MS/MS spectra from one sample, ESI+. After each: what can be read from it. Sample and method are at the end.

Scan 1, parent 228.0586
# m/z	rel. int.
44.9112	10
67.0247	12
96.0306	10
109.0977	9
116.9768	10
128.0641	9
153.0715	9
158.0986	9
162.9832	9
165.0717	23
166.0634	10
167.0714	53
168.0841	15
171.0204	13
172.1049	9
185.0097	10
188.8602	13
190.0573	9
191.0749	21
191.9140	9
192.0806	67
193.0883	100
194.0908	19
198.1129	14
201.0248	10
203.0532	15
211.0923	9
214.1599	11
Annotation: Ion formula probably C14H11ClN+. Retention time: 307 s.
Peaks: 166.0634 C12H8N+ loss of C2H3Cl; 192.0806 C14H10N+ loss of HCl

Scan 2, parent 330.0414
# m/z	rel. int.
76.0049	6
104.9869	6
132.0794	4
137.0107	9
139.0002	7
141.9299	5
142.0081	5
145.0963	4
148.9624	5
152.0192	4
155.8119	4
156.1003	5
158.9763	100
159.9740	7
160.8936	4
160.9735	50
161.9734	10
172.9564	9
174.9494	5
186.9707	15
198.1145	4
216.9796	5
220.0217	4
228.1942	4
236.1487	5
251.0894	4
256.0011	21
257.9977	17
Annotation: [M+H]+ of C13H13Cl2N3O3; best candidate, uncertain: OCC1COC(Cn2cncn2)(c2ccc(Cl)cc2Cl)O1. Likely class: Benzene and substituted derivatives. Retention time: 248 s.
Peaks: 132.0794 C9H10N+ loss of C4H4Cl2N2O3; 137.0107 C3H6ClN2O2+ loss of C10H8ClNO; 158.9763 C7H5Cl2+ loss of C6H9N3O3; 160.9735 C4H2ClN2O3+ loss of C9H12ClN; 172.9564 C7H3Cl2O+ loss of C6H11N3O2; 186.9707 C8H5Cl2O+ loss of C5H9N3O2; 256.0011 C10H8Cl2N3O+ loss of C3H6O2
Chance of each structure for C13H13Cl2N3O3 [M+H]+: OCC1COC(Cn2cncn2)(c2ccc(Cl)cc2Cl)O1: 0.64; CCOC(=O)C(O)(Cn1cncn1)c1ccc(Cl)cc1Cl (in silico): 0.03; none of these: 0.33

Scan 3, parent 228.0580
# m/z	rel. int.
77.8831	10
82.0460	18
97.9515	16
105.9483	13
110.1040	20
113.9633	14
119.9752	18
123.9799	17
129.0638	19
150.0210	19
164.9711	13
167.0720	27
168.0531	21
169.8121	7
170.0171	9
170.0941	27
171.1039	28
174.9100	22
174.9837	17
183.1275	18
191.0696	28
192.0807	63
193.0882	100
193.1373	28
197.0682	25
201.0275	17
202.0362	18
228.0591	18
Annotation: Ion formula probably C14H11ClN+. Some main peaks are unassigned, so the spectrum may be mixed. Retention time: 310 s.

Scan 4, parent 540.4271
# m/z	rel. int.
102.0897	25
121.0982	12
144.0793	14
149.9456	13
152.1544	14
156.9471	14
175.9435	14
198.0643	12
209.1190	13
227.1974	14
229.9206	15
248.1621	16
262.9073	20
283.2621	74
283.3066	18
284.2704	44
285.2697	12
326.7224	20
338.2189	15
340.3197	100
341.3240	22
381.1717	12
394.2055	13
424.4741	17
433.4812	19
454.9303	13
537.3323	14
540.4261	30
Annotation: Ion formula probably C31H58NO6+. Retention time: 365 s.

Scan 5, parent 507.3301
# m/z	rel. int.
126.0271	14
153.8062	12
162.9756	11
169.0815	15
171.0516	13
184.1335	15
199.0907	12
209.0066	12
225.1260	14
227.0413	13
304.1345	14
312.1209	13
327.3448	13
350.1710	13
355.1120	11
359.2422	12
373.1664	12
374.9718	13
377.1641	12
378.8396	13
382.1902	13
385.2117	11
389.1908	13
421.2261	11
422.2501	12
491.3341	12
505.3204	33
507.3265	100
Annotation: Ion formula probably C29H47O7+. This scan alone may not settle the call. Some main peaks are unassigned, so the spectrum may be mixed. Retention time: 375 s.

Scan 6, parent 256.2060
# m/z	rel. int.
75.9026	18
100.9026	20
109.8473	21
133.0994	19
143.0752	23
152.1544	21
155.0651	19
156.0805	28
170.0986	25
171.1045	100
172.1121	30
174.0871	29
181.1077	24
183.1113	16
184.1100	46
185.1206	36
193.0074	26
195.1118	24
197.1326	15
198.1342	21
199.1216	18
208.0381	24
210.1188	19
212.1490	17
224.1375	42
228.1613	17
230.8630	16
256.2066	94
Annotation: Ion formula probably C18H26N+. Some main peaks are unassigned, so the spectrum may be mixed. Retention time: 348 s.

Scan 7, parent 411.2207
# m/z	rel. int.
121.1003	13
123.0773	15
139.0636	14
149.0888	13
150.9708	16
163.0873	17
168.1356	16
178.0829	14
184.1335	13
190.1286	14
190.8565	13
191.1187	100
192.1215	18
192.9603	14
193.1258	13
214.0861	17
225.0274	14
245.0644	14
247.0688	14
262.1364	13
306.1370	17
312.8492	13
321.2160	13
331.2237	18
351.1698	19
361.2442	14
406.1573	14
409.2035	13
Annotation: [M+H]+ of C23H27FN4O2; best candidate, uncertain: Risperidone, Cc1nc2n(c(=O)c1CCN1CCC(c3noc4cc(F)ccc34)CC1)CCCC2. Retention time: 227 s.
Peaks: 184.1335 C10H18NO2+; 214.0861 C13H12NO2+ loss of C10H16FN3; 262.1364 C14H17FN3O+ loss of C9H11NO; 306.1370 C19H17FN3+ loss of C4H11NO2
Chance of each structure for C23H27FN4O2 [M+H]+: Risperidone, Cc1nc2n(c(=O)c1CCN1CCC(c3noc4cc(F)ccc34)CC1)CCCC2: 0.62; none of these: 0.38

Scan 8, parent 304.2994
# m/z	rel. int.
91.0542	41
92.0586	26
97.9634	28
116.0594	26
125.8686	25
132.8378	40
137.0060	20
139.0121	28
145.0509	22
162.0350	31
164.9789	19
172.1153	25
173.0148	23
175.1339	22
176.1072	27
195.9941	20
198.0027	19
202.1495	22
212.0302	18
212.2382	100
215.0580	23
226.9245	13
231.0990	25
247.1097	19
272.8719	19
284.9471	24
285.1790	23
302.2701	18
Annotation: Ion formula probably C21H38N+. Some main peaks are unassigned, so the spectrum may be mixed. Retention time: 328 s.

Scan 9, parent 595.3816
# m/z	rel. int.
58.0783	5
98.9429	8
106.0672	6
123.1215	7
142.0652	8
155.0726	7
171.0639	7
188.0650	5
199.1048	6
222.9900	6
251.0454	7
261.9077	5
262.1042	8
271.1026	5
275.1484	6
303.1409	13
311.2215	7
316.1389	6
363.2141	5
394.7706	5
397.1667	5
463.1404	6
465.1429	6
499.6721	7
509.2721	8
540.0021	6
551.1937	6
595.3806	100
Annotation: Ion formula probably C33H55O9+. This scan alone may not settle the call. Retention time: 371 s.

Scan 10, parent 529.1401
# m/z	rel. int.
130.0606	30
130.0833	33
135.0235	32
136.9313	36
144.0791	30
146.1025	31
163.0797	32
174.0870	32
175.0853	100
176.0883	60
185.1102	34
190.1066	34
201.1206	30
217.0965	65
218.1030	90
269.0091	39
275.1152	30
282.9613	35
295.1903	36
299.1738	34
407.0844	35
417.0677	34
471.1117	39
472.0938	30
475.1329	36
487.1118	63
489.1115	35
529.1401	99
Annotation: [M+H]+ of C26H26Cl2N4O4; best candidate, uncertain: CC(=O)N1C=CN(c2ccc(OCC3COC(Cn4ccnc4)(c4ccc(Cl)cc4Cl)O3)cc2)CC1. This scan alone may not settle the call. Retention time: 267 s.
Peaks: 130.0606 C4H8N3O2+; 144.0791 C10H10N+; 174.0870 C6H12N3O3+; 175.0853 C10H11N2O+; 185.1102 C11H18Cl+; 190.1066 C8H16NO4+; 201.1206 C9H17N2O3+; 218.1030 C9H17ClN3O+; 475.1329 C23H25Cl2N4O3+ loss of C3H2O; 487.1118 C25H25Cl2N2O4+ loss of CH2N2; 489.1115 C23H23Cl2N4O4+ loss of C3H4; 529.1401 C26H27Cl2N4O4+ (precursor)
Chance of each structure for C26H26Cl2N4O4 [M+H]+: CC(=O)N1C=CN(c2ccc(OCC3COC(Cn4ccnc4)(c4ccc(Cl)cc4Cl)O3)cc2)CC1: 0.68; none of these: 0.32

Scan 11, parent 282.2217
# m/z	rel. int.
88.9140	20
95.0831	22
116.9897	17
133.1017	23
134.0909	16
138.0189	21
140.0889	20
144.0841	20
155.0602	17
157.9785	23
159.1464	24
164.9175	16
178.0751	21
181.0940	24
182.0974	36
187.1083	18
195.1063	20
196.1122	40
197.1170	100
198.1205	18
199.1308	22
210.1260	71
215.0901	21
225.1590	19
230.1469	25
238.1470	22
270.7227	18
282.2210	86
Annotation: Ion formula probably C20H28N+. This scan alone may not settle the call. Some main peaks are unassigned, so the spectrum may be mixed. Retention time: 291 s.

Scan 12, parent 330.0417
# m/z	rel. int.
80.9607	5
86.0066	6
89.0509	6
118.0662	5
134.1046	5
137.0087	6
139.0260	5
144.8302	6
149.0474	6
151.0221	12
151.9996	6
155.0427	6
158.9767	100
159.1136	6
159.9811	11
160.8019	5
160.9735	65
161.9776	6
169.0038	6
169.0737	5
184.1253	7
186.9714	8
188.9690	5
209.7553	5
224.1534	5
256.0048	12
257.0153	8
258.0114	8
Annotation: [M+H]+ of C13H13Cl2N3O3, probably OCC1COC(Cn2cncn2)(c2ccc(Cl)cc2Cl)O1. Retention time: 246 s.
Peaks: 118.0662 C8H8N+; 139.0260 C3H8ClN2O2+ loss of C10H6ClNO; 149.0474 C5H10ClN2O+ loss of C8H4ClNO2; 151.9996 C6H3ClN3+ loss of C7H11ClO3; 158.9767 C7H5Cl2+ loss of C6H9N3O3; 160.9735 C4H2ClN2O3+ loss of C9H12ClN; 169.0038 C8H6ClO2+ loss of C5H8ClN3O; 186.9714 C8H5Cl2O+ loss of C5H9N3O2; 256.0048 C10H8Cl2N3O+ loss of C3H6O2; 257.0153 C12H11Cl2O2+ loss of CH3N3O
Chance of each structure for C13H13Cl2N3O3 [M+H]+: OCC1COC(Cn2cncn2)(c2ccc(Cl)cc2Cl)O1: 0.71; none of these: 0.29

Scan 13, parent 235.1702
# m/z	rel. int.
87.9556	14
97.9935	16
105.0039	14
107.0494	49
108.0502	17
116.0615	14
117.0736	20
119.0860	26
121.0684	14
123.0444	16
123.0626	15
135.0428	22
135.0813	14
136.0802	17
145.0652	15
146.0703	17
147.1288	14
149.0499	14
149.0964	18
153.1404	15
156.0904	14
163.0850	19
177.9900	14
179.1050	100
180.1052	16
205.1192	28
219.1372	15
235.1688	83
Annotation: Ion formula probably C15H23O2+. Retention time: 351 s.

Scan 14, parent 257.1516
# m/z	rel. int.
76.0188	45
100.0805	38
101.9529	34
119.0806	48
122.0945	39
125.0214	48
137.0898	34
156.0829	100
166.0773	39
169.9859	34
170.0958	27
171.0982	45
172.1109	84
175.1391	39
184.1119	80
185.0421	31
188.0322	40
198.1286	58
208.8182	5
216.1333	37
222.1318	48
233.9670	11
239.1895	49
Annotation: The ion is C15H22NaO2+. This ion alone may not settle the call. Some main peaks are unassigned, so the spectrum may be mixed. Retention time: 351 s.

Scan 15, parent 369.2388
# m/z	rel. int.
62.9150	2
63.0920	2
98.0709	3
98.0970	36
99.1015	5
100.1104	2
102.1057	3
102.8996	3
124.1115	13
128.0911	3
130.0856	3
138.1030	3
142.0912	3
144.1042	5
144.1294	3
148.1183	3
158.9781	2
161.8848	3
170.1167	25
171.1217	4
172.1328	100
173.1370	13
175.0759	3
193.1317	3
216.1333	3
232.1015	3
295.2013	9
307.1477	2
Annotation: [M+H]+ of C19H32N2O5; a weak lead is Perindopril, CCCC(NC(C)C(=O)N1C(C(=O)O)CC2CCCCC21)C(=O)OCC or something close to it. Retention time: 208 s.
Peaks: 98.0970 C6H12N+; 124.1115 C8H14N+; 170.1167 C9H16NO2+ loss of C10H17NO3; 172.1328 C9H18NO2+ loss of C10H15NO3; 295.2013 C16H27N2O3+ loss of C3H6O2
Chance of each structure for C19H32N2O5 [M+H]+: Perindopril, CCCC(NC(C)C(=O)N1C(C(=O)O)CC2CCCCC21)C(=O)OCC: 0.70; CCCC(N)(C(=O)OCC)C(C)C(=O)N1C(C(=O)O)CC2CCCCC21: 0.08; CCCC(C(=O)OCC)N(C(=O)C1CC2CCCCC2N1)C(C)C(=O)O: 0.05; CCCC(NC(C)C(=O)OC(=O)C1CC2CCCCC2N1)C(=O)OCC: 0.04; none of these: 0.13

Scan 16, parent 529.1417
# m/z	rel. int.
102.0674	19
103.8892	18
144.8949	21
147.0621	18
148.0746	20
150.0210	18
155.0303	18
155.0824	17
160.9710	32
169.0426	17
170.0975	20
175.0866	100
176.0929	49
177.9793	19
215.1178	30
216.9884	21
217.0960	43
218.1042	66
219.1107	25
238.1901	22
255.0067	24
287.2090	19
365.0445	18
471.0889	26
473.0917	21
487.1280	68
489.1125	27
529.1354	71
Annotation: [M+H]+ of C26H26Cl2N4O4, probably CC(=O)N1C=CN(c2ccc(OCC3COC(Cn4ccnc4)(c4ccc(Cl)cc4Cl)O3)cc2)CC1. Retention time: 268 s.
Peaks: 148.0746 C9H10NO+; 155.0824 C7H11N2O2+; 169.0426 C9H10ClO+; 170.0975 C12H12N+; 218.1042 C9H17ClN3O+; 471.0889 C24H21Cl2N2O4+ loss of C2H6N2; 487.1280 C24H25Cl2N4O3+ loss of C2H2O; 489.1125 C23H23Cl2N4O4+ loss of C3H4; 529.1354 C26H27Cl2N4O4+ (precursor)
Chance of each structure for C26H26Cl2N4O4 [M+H]+: CC(=O)N1C=CN(c2ccc(OCC3COC(Cn4ccnc4)(c4ccc(Cl)cc4Cl)O3)cc2)CC1: 0.73; none of these: 0.27

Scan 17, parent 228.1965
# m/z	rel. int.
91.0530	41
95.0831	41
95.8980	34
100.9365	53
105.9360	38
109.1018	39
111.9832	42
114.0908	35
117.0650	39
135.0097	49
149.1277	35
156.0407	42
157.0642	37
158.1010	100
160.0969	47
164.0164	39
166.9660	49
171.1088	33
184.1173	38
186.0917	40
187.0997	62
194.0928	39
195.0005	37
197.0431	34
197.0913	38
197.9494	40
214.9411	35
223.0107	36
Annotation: Ion formula probably C13H26NO2+. This scan alone may not settle the call. Some main peaks are unassigned, so the spectrum may be mixed. Retention time: 271 s.

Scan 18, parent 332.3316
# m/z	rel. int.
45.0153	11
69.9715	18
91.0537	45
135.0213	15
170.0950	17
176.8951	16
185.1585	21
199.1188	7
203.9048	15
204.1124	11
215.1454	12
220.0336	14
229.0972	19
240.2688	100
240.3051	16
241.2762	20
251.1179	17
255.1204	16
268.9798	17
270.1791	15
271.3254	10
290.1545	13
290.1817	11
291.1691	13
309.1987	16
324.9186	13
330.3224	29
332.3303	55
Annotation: [M]+ of C23H42N; a weak lead is Benzyl-dimethyl-tetradecylammonium, CCCCCCCCCCCCCC[N+](C)(C)Cc1ccccc1 or something close to it. Some main peaks are unassigned, so the spectrum may be mixed. Retention time: 352 s.

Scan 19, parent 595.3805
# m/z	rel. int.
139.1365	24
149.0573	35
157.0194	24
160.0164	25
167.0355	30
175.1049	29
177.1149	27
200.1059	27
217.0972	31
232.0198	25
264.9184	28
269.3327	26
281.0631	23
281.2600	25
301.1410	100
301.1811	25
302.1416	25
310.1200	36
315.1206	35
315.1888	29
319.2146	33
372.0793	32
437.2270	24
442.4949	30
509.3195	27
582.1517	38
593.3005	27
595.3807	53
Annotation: Ion formula probably C33H55O9+. This scan alone may not settle the call. Some main peaks are unassigned, so the spectrum may be mixed. Retention time: 375 s.

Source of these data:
Acquired on: maXis
Preparation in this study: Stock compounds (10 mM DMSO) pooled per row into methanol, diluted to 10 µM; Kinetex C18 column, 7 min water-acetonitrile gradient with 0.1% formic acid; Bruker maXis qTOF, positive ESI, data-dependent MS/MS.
This injection: run type: standard; dose: 10 µM; extract: methanol
Project: NIH Pharmacologically Active Library
Accession: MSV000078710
